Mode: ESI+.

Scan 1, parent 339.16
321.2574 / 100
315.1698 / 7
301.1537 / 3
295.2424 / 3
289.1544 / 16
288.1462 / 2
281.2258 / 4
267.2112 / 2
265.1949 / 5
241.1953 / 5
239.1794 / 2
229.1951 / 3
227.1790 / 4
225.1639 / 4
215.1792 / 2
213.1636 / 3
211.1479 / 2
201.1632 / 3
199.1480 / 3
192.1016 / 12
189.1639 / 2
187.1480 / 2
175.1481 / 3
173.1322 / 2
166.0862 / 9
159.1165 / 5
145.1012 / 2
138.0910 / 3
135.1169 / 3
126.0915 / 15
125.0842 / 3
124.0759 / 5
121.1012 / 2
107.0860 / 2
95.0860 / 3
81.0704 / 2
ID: By mass alone: 159.1165 C12H15+, 126.0915 C7H12NO+, 124.0759 C7H10NO+. No confident formula. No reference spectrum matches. tR 5.1 min.

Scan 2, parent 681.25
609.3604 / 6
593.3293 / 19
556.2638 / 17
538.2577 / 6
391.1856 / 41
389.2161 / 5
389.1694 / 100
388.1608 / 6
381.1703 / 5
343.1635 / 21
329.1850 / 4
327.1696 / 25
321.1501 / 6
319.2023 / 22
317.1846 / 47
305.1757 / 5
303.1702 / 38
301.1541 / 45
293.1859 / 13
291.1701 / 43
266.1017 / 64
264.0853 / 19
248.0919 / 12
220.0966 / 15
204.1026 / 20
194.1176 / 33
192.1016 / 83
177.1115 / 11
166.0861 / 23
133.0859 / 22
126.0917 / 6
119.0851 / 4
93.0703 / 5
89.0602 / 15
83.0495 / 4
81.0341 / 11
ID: By mass alone: 126.0917 C7H12NO+, 89.0602 C4H9O2+, 81.0341 C5H5O+. No confident formula. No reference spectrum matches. tR 5.1 min.

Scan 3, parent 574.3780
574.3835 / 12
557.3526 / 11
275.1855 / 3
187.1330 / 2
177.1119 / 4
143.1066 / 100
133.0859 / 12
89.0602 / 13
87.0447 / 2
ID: By mass alone: 89.0602 C4H9O2+. No confident formula. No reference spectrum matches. tR 4.9 min.

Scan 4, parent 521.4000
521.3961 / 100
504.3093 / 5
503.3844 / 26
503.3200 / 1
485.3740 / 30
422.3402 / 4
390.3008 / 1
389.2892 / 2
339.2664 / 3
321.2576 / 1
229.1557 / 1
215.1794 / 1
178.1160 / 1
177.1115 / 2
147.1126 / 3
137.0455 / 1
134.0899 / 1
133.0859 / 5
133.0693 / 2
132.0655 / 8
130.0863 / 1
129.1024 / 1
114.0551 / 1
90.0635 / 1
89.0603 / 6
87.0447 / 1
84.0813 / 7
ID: By mass alone: 147.1126 C6H15N2O2+, 132.0655 C5H10NO3+, 89.0603 C4H9O2+, 84.0813 C5H10N+. No confident formula. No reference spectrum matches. tR 4.9 min.

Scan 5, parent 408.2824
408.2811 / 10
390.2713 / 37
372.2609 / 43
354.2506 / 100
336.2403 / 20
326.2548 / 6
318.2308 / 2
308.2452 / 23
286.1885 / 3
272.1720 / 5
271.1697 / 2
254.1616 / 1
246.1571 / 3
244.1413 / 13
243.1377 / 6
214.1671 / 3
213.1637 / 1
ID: Best ion formula, uncertain: C24H39O5+. What was isolated is the M+1 isotope of that ion. tR 5.1 min.

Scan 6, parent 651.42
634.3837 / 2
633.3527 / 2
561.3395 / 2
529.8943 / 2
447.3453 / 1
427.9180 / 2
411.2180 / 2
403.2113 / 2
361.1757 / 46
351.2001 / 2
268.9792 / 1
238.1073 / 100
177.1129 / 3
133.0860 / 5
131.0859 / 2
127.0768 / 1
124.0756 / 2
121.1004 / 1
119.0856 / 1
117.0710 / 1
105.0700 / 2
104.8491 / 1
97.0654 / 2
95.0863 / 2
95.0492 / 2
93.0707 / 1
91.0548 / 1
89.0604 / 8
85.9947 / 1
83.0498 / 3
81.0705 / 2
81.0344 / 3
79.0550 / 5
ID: By mass alone: 89.0604 C4H9O2+, 79.0550 C6H7+. No confident formula. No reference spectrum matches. tR 5.1 min.

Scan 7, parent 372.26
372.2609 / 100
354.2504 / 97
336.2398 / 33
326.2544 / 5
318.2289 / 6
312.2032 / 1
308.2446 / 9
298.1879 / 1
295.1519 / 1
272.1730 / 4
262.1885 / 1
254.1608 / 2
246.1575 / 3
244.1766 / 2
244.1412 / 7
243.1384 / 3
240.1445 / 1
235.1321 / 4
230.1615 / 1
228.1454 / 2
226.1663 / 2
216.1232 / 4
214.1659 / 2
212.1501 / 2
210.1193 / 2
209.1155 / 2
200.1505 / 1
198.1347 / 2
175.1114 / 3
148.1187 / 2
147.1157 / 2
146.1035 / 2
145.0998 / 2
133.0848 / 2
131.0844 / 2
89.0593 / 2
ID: Best ion formula, uncertain: C24H35O3+. What was isolated is the M+1 isotope of that ion. tR 5.0 min.

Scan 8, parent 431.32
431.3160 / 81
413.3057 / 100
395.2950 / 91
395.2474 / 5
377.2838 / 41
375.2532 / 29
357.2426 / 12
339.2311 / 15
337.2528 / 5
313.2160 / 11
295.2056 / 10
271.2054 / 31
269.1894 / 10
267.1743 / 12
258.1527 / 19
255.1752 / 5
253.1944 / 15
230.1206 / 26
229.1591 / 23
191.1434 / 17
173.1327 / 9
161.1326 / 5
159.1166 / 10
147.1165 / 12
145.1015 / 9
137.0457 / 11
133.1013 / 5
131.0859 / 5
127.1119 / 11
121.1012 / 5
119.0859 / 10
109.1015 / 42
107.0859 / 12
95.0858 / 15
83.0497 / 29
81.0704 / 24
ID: By mass alone: 173.1327 C13H17+, 159.1166 C12H15+, 147.1165 C11H15+, 145.1015 C11H13+, 127.1119 C8H15O+, 121.1012 C9H13+, 119.0859 C9H11+, 109.1015 C8H13+, 107.0859 C8H11+, 95.0858 C7H11+, 83.0497 C5H7O+, 81.0704 C6H9+. No confident formula. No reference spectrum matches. tR 5.1 min.

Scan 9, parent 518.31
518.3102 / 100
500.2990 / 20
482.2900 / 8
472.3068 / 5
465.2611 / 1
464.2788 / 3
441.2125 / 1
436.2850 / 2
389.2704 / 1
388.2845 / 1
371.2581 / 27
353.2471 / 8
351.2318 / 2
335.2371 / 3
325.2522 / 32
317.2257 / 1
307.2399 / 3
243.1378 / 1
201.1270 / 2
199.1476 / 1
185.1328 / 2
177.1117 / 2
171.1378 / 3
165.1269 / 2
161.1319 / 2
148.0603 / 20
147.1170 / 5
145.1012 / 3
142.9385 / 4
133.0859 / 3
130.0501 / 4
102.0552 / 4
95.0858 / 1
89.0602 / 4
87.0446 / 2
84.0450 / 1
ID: By mass alone: 161.1319 C12H17+, 147.1170 C11H15+, 145.1012 C11H13+, 130.0501 C5H8NO3+, 102.0552 C4H8NO2+, 89.0602 C4H9O2+, 87.0446 C4H7O2+. No confident formula. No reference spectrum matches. tR 5.1 min.

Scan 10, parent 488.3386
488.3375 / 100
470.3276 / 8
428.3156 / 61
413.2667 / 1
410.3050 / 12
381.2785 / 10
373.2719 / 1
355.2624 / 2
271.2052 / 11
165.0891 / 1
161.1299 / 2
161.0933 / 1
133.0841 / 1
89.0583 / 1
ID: No confident formula. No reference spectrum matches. tR 5.0 min.

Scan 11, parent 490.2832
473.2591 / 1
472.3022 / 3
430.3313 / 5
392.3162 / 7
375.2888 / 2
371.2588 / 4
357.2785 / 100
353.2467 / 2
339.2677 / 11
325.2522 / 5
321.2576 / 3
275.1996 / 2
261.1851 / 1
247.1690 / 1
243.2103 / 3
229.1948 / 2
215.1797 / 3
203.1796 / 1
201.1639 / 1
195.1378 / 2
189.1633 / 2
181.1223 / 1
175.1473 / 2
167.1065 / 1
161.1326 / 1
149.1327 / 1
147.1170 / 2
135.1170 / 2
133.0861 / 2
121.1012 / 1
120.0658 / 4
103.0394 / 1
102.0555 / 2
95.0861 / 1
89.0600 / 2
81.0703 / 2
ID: No confident formula. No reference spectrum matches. tR 5.1 min.

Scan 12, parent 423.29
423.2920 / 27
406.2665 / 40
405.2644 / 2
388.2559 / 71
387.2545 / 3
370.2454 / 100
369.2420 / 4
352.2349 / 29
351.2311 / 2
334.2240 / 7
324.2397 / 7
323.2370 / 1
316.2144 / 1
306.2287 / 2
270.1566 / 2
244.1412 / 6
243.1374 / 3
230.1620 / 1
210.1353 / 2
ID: No confident formula. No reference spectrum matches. tR 5.0 min.

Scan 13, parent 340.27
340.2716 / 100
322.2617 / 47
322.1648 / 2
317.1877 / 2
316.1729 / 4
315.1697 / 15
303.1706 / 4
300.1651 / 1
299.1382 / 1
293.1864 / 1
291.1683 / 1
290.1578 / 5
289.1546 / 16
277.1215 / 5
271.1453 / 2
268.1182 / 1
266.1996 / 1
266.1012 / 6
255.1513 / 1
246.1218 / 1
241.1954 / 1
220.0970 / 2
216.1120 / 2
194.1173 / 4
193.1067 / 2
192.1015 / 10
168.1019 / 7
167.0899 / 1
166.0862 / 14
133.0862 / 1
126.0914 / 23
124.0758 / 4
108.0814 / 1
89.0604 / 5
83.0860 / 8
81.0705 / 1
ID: By mass alone: 124.0758 C7H10NO+, 89.0604 C4H9O2+, 83.0860 C6H11+. No confident formula. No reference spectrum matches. tR 5.1 min.

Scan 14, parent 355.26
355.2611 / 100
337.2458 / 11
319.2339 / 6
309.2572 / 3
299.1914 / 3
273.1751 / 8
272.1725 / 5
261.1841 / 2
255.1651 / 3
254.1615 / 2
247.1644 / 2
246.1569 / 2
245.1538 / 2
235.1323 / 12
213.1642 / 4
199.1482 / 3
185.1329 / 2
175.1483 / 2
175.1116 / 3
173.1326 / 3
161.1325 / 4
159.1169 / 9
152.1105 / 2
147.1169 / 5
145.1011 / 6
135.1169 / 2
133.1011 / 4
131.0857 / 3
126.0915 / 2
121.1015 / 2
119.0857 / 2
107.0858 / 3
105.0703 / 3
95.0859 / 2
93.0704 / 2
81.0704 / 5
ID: By mass alone: 173.1326 C13H17+, 161.1325 C12H17+, 159.1169 C12H15+, 147.1169 C11H15+, 145.1011 C11H13+, 135.1169 C10H15+, 133.1011 C10H13+, 131.0857 C10H11+, 126.0915 C7H12NO+, 121.1015 C9H13+, 119.0857 C9H11+, 107.0858 C8H11+, 105.0703 C8H9+, 95.0859 C7H11+, 93.0704 C7H9+, 81.0704 C6H9+. No confident formula. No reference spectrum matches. tR 4.9 min.

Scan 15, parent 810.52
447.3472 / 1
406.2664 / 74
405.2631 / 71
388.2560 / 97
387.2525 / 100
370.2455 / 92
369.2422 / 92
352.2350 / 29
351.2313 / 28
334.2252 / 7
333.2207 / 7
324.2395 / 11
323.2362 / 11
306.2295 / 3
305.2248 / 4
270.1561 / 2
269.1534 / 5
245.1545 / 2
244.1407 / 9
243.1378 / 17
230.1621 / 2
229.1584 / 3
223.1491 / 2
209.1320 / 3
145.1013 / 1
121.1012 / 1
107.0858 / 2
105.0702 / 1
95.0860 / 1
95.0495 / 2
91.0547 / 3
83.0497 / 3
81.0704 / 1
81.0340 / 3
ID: Best ion formula, uncertain: C48H73O10+. What was isolated is the M+1 isotope of that ion. tR 5.0 min.

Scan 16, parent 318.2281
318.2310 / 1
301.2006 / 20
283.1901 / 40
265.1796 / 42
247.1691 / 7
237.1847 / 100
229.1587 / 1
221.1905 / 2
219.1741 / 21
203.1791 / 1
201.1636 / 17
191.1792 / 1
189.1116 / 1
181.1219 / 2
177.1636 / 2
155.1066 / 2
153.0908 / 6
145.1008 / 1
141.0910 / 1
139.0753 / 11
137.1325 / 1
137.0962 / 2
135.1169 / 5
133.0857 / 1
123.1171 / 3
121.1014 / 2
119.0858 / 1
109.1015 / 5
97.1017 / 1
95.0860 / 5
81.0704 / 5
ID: No confident formula. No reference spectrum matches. tR 4.9 min.

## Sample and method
Organism or sample type: Homo sapiens
Mass spectrometer: Q Exactive
Study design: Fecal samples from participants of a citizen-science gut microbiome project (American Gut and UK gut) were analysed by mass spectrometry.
Material: feces
Method: Q Exactive
Dataset: AMG SeedGrant
